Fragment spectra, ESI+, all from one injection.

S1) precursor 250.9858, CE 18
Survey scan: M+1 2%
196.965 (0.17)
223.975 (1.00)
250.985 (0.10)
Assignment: Likely inorganic or metal-containing ion. A better scan would help confirm this. Confidence 0.78. Elutes at 21.2 min.

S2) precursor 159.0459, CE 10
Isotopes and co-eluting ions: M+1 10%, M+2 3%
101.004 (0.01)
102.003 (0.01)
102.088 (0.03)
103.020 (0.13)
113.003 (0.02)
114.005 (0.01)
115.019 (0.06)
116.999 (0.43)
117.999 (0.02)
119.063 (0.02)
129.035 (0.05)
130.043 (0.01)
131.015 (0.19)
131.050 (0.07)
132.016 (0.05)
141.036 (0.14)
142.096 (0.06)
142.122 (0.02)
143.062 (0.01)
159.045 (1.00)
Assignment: Candidate ion formulas, none certain: C7H11O2S+ (34% of fragment height). Assuming C7H11O2S+: main product ions: 141.036 C7H9OS+, 131.015 C5H7O2S+, 129.035 C6H9OS+, 116.999 C4H5O2S+, 103.020 C4H7OS+. Neutral losses: H2O to 141.036, C2H4 to 131.015, CH2O to 129.035, C3H6 to 116.999. Elutes at 21.2 min.

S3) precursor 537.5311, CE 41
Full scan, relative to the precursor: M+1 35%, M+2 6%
254.246 (0.02)
281.293 (0.10) <C18H37N2+>
282.277 (1.00) <C18H36NO+>
283.278 (0.09)
Assignment: [M+H]+ of C34H68N2O2; a weak lead is N-[2-(hexadecanoylamino)ethyl]hexadecanamide, CCCCCCCCCCCCCCCC(=O)NCCNC(=O)CCCCCCCCCCCCCCC or something close to it. Confidence 0.50. Elutes at 21.2 min.
Possible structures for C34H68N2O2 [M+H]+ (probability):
- 50% N-[2-(hexadecanoylamino)ethyl]hexadecanamide, CCCCCCCCCCCCCCCC(=O)NCCNC(=O)CCCCCCCCCCCCCCC
- 50% none of these

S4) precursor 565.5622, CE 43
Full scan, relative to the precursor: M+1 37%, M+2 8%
121.030 (0.02)
135.008 (0.02)
143.078 (0.03)
157.095 (0.02)
159.043 (0.03)
235.045 (0.03)
239.144 (0.04)
248.173 (0.05)
281.293 (0.13) <C18H37N2+>
282.277 (0.90) <C18H36NO+>
283.279 (0.08)
287.892 (0.03)
309.325 (0.16) <C20H41N2+>
310.256 (0.02)
310.308 (1.00) <C20H40NO+>
311.312 (0.06)
Assignment: [M+H]+ of C36H72N2O2; probably N-[2-(hexadecanoylamino)ethyl]octadecanamide, CCCCCCCCCCCCCCCCCC(=O)NCCNC(=O)CCCCCCCCCCCCCCC or a near isomer. Confidence 0.71. Elutes at 21.2 min.
Possible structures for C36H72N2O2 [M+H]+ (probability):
- 71% N-[2-(hexadecanoylamino)ethyl]octadecanamide, CCCCCCCCCCCCCCCCCC(=O)NCCNC(=O)CCCCCCCCCCCCCCC
- 29% none of these

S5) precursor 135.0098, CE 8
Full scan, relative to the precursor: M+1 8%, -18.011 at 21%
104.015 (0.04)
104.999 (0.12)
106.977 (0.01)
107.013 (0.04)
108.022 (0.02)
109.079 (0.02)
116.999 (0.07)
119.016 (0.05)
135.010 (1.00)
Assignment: Neutral losses: H2O to 116.999, CH2O to 104.999. Elutes at 21.2 min.

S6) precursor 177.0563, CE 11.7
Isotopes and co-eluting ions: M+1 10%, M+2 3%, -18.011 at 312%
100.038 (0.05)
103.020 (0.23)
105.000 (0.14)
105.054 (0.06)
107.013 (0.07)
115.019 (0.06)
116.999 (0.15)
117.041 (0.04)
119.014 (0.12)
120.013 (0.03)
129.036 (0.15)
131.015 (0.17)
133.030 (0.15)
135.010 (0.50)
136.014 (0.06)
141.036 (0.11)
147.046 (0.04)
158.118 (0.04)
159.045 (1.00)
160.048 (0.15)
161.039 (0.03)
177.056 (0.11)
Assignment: Reads as aluminium adduct ion (AlC5H12NO4+). Confidence 0.73. Elutes at 21.2 min.

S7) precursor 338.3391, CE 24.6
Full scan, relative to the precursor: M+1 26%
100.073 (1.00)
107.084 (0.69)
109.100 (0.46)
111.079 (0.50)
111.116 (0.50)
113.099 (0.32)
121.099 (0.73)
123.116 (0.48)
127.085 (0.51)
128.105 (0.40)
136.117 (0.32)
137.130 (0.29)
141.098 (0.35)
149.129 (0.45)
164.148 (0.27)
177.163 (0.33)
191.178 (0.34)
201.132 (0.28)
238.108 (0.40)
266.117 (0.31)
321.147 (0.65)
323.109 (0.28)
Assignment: Best ion formula, uncertain: C22H44NO+. Much of the strong signal is not assigned to this ion. Elutes at 21.3 min.

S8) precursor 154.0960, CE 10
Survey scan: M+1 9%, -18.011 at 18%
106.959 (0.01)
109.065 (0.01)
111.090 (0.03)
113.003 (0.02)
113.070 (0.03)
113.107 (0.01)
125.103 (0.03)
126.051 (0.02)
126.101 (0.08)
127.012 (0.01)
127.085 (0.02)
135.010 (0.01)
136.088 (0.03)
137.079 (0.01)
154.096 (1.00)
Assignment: Neutral losses: HCN to 127.085, CO to 126.101, HNCO to 111.090. Small ions: 126.101 C6H12N3+, 113.070 C5H9N2O+. Elutes at 21.3 min.

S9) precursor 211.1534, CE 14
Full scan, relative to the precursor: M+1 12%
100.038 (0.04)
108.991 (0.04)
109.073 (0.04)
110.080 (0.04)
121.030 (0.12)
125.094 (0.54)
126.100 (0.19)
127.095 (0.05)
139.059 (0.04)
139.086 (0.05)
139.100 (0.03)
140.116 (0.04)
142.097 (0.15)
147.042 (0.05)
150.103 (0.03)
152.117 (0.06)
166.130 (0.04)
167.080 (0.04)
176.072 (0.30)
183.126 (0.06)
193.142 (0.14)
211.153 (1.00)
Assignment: Neutral losses: H2O to 193.142. Small ions: 152.117 C8H14N3+. Elutes at 21.3 min.

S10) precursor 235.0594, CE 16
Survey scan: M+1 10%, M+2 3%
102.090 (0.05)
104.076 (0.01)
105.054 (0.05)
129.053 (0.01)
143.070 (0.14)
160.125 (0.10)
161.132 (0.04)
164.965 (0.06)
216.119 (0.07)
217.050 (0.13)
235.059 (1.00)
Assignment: Neutral losses: H2O to 217.050. Small ions: 129.053 C6H9O3+. Elutes at 21.3 min.

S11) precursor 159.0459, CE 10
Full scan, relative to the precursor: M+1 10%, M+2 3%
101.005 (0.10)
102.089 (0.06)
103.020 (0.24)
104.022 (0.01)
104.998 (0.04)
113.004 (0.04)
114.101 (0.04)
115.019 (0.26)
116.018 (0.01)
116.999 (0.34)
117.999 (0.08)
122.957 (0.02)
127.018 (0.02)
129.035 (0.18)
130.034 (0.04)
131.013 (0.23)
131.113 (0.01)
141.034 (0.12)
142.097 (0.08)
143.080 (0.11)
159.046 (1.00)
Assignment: Neutral losses: CH2O to 129.035, C3H6 to 116.999, C2H6O to 113.004. Elutes at 21.3 min.

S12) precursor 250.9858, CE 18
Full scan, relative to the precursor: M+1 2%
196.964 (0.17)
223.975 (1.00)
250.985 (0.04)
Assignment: Likely inorganic or metal-containing ion. Confidence 0.80. Elutes at 21.3 min.

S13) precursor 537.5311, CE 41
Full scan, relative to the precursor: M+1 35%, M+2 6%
207.032 (0.02)
281.293 (0.12) <C18H37N2+>
282.277 (1.00) <C18H36NO+>
283.279 (0.09)
Assignment: [M+H]+ of C34H68N2O2; a weak lead is N-[2-(hexadecanoylamino)ethyl]hexadecanamide, CCCCCCCCCCCCCCCC(=O)NCCNC(=O)CCCCCCCCCCCCCCC or something close to it. Class: Fatty Acyls. Confidence 0.67. Elutes at 21.4 min.
Possible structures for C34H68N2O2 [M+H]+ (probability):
- 67% N-[2-(hexadecanoylamino)ethyl]hexadecanamide, CCCCCCCCCCCCCCCC(=O)NCCNC(=O)CCCCCCCCCCCCCCC
- 33% none of these

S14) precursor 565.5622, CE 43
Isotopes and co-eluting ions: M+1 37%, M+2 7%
105.069 (0.03)
266.104 (0.03)
281.292 (0.10) <C18H37N2+>
282.277 (1.00) <C18H36NO+>
283.280 (0.04)
309.324 (0.05) <C20H41N2+>
310.308 (1.00) <C20H40NO+>
311.311 (0.05)
Assignment: [M+H]+ of C36H72N2O2; probably N-[2-(hexadecanoylamino)ethyl]octadecanamide, CCCCCCCCCCCCCCCCCC(=O)NCCNC(=O)CCCCCCCCCCCCCCC or a near isomer. Confidence 0.72. Elutes at 21.4 min.
Possible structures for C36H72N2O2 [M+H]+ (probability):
- 72% N-[2-(hexadecanoylamino)ethyl]octadecanamide, CCCCCCCCCCCCCCCCCC(=O)NCCNC(=O)CCCCCCCCCCCCCCC
- 28% none of these

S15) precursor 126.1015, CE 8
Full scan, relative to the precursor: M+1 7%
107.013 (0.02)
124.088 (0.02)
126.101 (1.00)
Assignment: Composition C6H12N3+; not identified further. A better scan would help confirm this. Elutes at 21.4 min.

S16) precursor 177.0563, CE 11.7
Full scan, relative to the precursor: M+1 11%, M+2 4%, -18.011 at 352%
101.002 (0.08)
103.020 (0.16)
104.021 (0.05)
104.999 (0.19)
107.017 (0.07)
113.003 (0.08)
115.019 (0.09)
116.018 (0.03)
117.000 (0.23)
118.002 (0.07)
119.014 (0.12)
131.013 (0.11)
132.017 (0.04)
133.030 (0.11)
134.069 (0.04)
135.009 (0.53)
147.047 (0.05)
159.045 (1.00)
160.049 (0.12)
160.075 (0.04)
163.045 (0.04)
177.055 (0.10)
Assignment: Reads as aluminium adduct ion (AlC5H12NO4+). Confidence 0.73. Elutes at 21.4 min.

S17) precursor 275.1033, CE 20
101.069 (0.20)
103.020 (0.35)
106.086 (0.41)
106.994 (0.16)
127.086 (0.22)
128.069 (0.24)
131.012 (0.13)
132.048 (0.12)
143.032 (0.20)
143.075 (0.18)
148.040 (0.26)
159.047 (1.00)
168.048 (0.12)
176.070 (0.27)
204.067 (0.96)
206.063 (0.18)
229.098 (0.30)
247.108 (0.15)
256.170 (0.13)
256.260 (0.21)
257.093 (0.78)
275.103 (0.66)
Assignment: Candidate ion formulas, none certain: C11H19N2O4S+ (63% of fragment height). Top candidate: [M+H]+ of C11H18N2O4S. Assuming C11H19N2O4S+: main product ions: 257.093 C11H17N2O3S+, 247.108 C10H19N2O3S+, 229.098 C10H17N2O2S+, 204.067 C8H14NO3S+, 176.070 C10H10NO2+, 159.047 C7H11O2S+, 143.032 C6H7O4+, 132.048 C5H10NOS+, 128.069 C6H10NO2+, 127.086 C6H11N2O+, 106.086 C4H12NO2+, 103.020 C4H7OS+, 101.069 C4H9N2O+. Neutral losses: H2O to 257.093, CO to 247.108, CH2O2 to 229.098. Elutes at 21.4 min.

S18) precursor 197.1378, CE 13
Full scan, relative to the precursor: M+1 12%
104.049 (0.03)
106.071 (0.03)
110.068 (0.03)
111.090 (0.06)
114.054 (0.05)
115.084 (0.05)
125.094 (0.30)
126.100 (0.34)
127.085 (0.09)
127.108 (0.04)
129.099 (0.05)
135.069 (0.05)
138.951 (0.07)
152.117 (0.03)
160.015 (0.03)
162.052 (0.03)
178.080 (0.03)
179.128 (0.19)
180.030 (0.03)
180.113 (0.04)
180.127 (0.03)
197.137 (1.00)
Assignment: Neutral losses: H2O to 179.128. Small ions: 152.117 C8H14N3+, 127.085 C6H11N2O+. Elutes at 21.4 min.

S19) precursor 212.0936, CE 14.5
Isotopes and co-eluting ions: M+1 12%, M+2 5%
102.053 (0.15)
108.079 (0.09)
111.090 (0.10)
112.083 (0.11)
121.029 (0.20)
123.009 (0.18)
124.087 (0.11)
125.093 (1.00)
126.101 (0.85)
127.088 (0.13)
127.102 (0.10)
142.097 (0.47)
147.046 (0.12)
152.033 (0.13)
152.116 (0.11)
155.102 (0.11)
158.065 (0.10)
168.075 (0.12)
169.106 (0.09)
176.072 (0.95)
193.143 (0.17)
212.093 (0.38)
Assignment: Neutral losses: 2 H2O to 176.072. Small ions: 126.101 C6H12N3+. Elutes at 21.4 min.

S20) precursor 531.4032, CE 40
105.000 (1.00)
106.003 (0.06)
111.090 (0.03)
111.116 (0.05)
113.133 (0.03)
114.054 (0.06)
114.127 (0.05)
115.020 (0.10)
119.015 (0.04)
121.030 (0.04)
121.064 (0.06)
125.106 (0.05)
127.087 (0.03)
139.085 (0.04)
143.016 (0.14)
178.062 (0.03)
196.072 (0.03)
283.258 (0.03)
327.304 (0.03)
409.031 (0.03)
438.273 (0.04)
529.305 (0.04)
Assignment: Small ions: 121.064 C8H9O+, 114.054 C5H8NO2+. Elutes at 21.4 min.

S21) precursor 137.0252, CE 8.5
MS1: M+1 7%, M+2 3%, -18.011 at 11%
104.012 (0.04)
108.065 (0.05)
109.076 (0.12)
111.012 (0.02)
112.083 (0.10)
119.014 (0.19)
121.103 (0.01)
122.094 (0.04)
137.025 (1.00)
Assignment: Best ion formula, uncertain: C4H9O3S+. A better scan would help confirm this. Elutes at 21.4 min.

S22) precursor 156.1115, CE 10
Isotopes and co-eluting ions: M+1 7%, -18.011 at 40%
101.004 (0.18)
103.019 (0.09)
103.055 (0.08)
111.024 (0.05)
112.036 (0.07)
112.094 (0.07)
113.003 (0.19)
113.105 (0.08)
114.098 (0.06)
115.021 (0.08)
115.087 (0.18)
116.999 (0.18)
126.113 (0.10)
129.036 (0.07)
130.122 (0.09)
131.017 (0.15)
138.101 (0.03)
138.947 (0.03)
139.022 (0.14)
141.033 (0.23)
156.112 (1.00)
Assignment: Neutral losses: H2O to 138.101, HNCO to 113.105. Small ions: 138.101 C7H12N3+. Elutes at 21.5 min.

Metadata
Organism or sample type: Homo sapiens
Acquired on: Agilent 6550 QTOF
Material: follicular fluid
Method: HILIC positive mode
Run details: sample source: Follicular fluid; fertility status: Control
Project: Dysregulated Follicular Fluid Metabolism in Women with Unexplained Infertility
